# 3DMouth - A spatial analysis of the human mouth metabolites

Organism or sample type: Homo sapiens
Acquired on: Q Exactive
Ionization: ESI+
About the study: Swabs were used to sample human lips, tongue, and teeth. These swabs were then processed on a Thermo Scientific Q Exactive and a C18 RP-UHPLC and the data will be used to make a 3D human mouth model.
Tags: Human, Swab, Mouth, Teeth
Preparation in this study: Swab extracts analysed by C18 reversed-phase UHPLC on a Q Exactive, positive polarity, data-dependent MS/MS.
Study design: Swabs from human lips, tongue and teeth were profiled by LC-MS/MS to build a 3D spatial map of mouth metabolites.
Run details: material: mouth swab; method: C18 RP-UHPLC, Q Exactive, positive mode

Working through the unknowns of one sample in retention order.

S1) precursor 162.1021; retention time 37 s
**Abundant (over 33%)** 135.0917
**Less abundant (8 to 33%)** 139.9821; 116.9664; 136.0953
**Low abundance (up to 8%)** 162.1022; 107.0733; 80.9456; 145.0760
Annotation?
Precursor loses HCN to 135.0917. Low-mass fragments fit 135.0917 C8H11N2+. Ranked ion formulas (unconfirmed): C9H12N3+ (42% of fragment height). If right, neutral C9H11N3, [M+H]+.

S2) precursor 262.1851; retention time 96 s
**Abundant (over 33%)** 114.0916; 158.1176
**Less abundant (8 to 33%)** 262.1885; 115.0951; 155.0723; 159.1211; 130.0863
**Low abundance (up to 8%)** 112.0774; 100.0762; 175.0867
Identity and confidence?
Ion C12H25N2O4+, likely [M+H]+ of C12H24N2O4; structure open. The selected precursor is its M+1 isotope peak.

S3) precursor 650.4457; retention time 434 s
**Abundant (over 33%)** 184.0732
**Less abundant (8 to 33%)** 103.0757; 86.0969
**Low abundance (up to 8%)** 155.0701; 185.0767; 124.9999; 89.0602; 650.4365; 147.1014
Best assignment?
Ion formula probably C33H65NO9P+. Likely class: Glycerophospholipids.

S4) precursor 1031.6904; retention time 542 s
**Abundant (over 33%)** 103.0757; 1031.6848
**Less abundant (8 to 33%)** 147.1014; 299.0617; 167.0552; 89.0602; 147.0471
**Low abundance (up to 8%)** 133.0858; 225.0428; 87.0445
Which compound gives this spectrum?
Low-mass fragments fit 89.0602 C4H9O2+, 87.0445 C4H7O2+.

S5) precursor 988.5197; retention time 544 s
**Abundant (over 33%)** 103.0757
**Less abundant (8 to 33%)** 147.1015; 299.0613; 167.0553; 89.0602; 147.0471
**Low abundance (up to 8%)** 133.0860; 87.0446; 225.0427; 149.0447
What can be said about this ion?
Low-mass fragments fit 89.0602 C4H9O2+, 87.0446 C4H7O2+.

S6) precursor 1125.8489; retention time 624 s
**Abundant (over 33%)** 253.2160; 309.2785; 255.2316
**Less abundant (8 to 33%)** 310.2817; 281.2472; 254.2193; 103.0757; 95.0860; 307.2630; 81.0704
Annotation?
Low-mass fragments fit 95.0860 C7H11+, 81.0704 C6H9+.
